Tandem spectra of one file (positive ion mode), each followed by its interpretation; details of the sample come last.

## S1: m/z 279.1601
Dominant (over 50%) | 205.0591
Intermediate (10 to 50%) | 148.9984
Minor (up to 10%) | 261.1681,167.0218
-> Ion formula C16H23O4+; adduct and structure open. A better scan would help confirm this. Some main peaks are unassigned, so the spectrum may be mixed. Observed at 20.9 min.

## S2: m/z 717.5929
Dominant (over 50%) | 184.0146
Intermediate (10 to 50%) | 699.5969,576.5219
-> C40H82N2O6P+; most likely C40H81N2O6P as [M+H]+. No structure assigned. A better scan would help confirm this. Observed at 19.2 min.
Peak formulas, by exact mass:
184.0146: C7H7NO3P+

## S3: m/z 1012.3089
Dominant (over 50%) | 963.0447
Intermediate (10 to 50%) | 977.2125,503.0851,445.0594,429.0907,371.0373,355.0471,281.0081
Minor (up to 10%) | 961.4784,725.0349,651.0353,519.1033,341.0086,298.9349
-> Likely siloxane background ion. A better scan would help confirm this. Observed at 21.4 min.

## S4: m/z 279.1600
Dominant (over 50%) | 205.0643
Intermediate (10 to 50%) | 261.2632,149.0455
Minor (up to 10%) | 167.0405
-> Ion formula C16H23O4+; adduct and structure open. A better scan would help confirm this. Some main peaks are unassigned, so the spectrum may be mixed. Observed at 19.1 min.

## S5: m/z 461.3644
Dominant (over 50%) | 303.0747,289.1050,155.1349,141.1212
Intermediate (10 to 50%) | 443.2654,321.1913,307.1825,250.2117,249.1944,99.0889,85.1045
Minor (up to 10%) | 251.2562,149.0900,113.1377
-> Best ion formula, uncertain: C29H49O4+. A better scan would help confirm this. Some main peaks are unassigned, so the spectrum may be mixed. Observed at 19.4 min.

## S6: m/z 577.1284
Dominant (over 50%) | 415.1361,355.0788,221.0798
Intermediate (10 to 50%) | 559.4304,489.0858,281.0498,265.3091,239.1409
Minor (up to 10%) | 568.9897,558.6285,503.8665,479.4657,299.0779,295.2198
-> Likely siloxane background ion. A better scan would help confirm this. Observed at 20.3 min.

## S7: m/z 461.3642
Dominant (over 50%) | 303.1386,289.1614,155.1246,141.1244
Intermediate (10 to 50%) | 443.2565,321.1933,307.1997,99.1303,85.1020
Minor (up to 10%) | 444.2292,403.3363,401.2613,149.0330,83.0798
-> Ion formula C29H49O4+; adduct and structure open. A better scan would help confirm this. Some main peaks are unassigned, so the spectrum may be mixed. Observed at 20.8 min.

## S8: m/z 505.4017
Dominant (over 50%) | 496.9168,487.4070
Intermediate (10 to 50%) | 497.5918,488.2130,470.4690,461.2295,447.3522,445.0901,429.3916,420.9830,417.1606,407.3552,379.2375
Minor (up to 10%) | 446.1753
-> Best ion formula, uncertain: C30H53N2O4+. A better scan would help confirm this. Observed at 19.5 min.

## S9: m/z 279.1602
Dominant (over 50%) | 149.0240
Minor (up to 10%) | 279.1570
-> C16H23O4+; most likely C16H22O4 as [M+H]+. No structure assigned. Observed at 21.4 min.
Peak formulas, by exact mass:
279.1570: C16H23O4+ precursor
149.0240: C8H5O3+ (loss of C8H18O)
Possible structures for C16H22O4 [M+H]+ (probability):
Octyl hydrogen phthalate, CCCCCCCCOC(=O)c1ccccc1C(=O)O (0.30)
Diisobutyl phthalate, CC(C)COC(=O)c1ccccc1C(=O)OCC(C)C (0.05)
Dibutyl phthalate, CCCCOC(=O)c1ccccc1C(=O)OCCCC (0.05)
not listed (0.60)

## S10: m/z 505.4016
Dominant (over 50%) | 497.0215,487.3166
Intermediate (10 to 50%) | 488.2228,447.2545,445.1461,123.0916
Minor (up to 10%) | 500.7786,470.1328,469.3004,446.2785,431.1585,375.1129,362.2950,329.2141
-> Best ion formula, uncertain: C30H53N2O4+. A better scan would help confirm this. Observed at 19.1 min.

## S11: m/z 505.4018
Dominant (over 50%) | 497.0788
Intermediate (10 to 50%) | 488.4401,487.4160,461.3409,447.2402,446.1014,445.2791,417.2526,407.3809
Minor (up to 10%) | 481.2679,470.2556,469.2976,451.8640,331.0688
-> Best ion formula, uncertain: C30H53N2O4+. A better scan would help confirm this. Observed at 21.2 min.

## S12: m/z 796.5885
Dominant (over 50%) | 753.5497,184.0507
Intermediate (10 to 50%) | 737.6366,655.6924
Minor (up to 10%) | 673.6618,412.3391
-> Ion formula C45H83NO8P+; adduct and structure open. A better scan would help confirm this. Observed at 19.6 min.
Peak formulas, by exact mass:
753.5497: C43H78O8P+ (loss of C2H5N)

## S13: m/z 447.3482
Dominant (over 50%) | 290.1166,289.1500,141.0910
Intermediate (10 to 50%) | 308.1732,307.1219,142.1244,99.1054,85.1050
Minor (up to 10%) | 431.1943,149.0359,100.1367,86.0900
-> Best ion formula, uncertain: C28H47O4+. Some main peaks are unassigned, so the spectrum may be mixed. Observed at 20.5 min.

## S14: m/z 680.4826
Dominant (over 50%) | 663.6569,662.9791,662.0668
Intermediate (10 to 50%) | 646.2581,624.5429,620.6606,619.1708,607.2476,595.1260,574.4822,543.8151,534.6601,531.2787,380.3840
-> Best ion formula, uncertain: C42H67NO4P+. Another ion of the same compound would help confirm this. Observed at 21.0 min.

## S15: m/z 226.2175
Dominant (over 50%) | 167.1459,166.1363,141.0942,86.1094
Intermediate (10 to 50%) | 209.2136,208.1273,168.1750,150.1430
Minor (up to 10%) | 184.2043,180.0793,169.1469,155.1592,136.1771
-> Best ion formula, uncertain: C14H28NO+. A better scan would help confirm this. Observed at 19.6 min.

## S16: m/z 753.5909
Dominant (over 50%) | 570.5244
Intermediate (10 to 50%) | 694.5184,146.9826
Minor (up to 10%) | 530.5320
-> Likely the lipid SM 36:1;O2 (C41H83N2O6P, [M+Na]+). Observed at 20.2 min.
Peak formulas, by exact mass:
694.5184: C38H74NNaO6P+ (loss of C3H9N)
146.9826: C2H5NaO4P+

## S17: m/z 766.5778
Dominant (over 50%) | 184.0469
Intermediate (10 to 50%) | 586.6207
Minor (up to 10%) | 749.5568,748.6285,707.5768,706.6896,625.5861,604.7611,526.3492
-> Best ion formula, uncertain: C44H81NO7P+. A better scan would help confirm this. Observed at 19.5 min.

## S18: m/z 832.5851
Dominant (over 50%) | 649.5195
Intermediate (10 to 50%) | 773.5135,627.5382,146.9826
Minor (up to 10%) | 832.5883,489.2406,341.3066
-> A weak lead: PC 38:4, C46H84NO8P, [M+Na]+. Observed at 20.6 min.
Peak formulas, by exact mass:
832.5883: C46H84NNaO8P+ precursor
773.5135: C43H75NaO8P+ (loss of C3H9N)
489.2406: C25H39NaO6P+
341.3066: C21H41O3+
146.9826: C2H5NaO4P+

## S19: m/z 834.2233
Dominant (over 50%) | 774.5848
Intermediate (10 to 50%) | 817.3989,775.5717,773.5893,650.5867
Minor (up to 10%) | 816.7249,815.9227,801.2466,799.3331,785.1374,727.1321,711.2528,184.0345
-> Likely siloxane background ion. A better scan would help confirm this. Observed at 19.8 min.

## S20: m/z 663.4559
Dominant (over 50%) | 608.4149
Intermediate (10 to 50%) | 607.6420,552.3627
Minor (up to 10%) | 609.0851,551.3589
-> Likely Tris(2,4-di-tert-butylphenyl)phosphate, CC(C)(C)c1ccc(OP(=O)(Oc2ccc(C(C)(C)C)cc2C(C)(C)C)Oc2ccc(C(C)(C)C)cc2C(C)(C)C)c(C(C)(C)C)c1 (C42H63O4P, [M+H]+). A better scan would help confirm this. Observed at 21.1 min.
Possible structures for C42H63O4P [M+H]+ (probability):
Tris(2,4-di-tert-butylphenyl)phosphate, CC(C)(C)c1ccc(OP(=O)(Oc2ccc(C(C)(C)C)cc2C(C)(C)C)Oc2ccc(C(C)(C)C)cc2C(C)(C)C)c(C(C)(C)C)c1 (0.78)
not listed (0.22)

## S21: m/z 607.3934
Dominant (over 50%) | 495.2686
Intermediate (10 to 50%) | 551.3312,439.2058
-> C38H56O4P+; most likely C38H55O4P as [M+H]+. No structure assigned. Likely class: Organic phosphoric acids and derivatives. Observed at 20.9 min.
Peak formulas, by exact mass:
551.3312: C34H48O4P+ (loss of C4H8)
495.2686: C30H40O4P+ (loss of C8H16)
439.2058: C26H32O4P+ (loss of C12H24)
Possible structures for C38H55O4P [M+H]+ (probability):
CC(C)(C)c1ccc(OP(=O)(Oc2ccc(C(C)(C)C)cc2C(C)(C)C)Oc2ccc(C(C)(C)C)cc2C(C)(C)C)cc1 (in silico) (0.16)
(2-tert-butylphenyl) bis(2,4-ditert-butylphenyl) phosphate, CC(C)(C)c1ccc(OP(=O)(Oc2ccccc2C(C)(C)C)Oc2ccc(C(C)(C)C)cc2C(C)(C)C)c(C(C)(C)C)c1 (0.04)
not listed (0.80)

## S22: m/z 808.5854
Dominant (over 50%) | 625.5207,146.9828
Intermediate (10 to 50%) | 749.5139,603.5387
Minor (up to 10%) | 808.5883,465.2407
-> Best ion formula, uncertain: C44H84NNaO8P+. Observed at 20.7 min.
Peak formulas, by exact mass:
808.5883: C44H84NNaO8P+ precursor
749.5139: C41H75NaO8P+ (loss of C3H9N)
465.2407: C23H39NaO6P+
146.9828: C2H5NaO4P+

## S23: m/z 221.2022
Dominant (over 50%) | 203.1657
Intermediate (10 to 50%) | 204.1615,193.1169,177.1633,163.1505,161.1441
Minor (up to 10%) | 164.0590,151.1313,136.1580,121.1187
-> Ranked ion formulas (unconfirmed): C14H25N2+, score 0.38. Observed at 19.8 min.

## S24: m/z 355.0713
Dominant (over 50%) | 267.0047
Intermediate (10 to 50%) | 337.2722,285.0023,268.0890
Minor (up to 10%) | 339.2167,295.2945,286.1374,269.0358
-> Likely siloxane background ion. A better scan would help confirm this. Observed at 20.4 min.

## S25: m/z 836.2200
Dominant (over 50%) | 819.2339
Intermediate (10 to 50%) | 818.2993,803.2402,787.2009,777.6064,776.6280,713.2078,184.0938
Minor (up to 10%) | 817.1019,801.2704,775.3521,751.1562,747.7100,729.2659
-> Likely siloxane background ion. A better scan would help confirm this. Observed at 19.8 min.

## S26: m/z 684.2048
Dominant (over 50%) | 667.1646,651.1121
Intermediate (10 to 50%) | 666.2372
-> Likely siloxane background ion. A better scan would help confirm this. Observed at 20.5 min.

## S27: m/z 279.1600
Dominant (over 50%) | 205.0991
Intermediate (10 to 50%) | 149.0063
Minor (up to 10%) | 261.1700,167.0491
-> Best ion formula, uncertain: C16H23O4+. A better scan would help confirm this. Some main peaks are unassigned, so the spectrum may be mixed. Observed at 19.5 min.

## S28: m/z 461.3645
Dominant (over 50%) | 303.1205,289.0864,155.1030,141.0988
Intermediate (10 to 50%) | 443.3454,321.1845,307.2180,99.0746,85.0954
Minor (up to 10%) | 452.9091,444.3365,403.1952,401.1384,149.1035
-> Ion formula C29H49O4+; adduct and structure open. A better scan would help confirm this. Some main peaks are unassigned, so the spectrum may be mixed. Observed at 19.8 min.

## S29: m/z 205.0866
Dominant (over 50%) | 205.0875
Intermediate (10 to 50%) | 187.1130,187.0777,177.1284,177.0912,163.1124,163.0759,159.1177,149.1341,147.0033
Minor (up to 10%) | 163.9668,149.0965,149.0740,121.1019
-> Best ion formula, uncertain: C12H13O3+. A better scan would help confirm this. Observed at 19.0 min.

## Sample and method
Acquired on: LTQ Velos ETD
Study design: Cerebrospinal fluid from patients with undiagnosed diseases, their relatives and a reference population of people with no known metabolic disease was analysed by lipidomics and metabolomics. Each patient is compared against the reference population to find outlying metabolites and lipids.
Method: LC-MS/MS lipidomics, positive mode
Run type: pooled QC
Data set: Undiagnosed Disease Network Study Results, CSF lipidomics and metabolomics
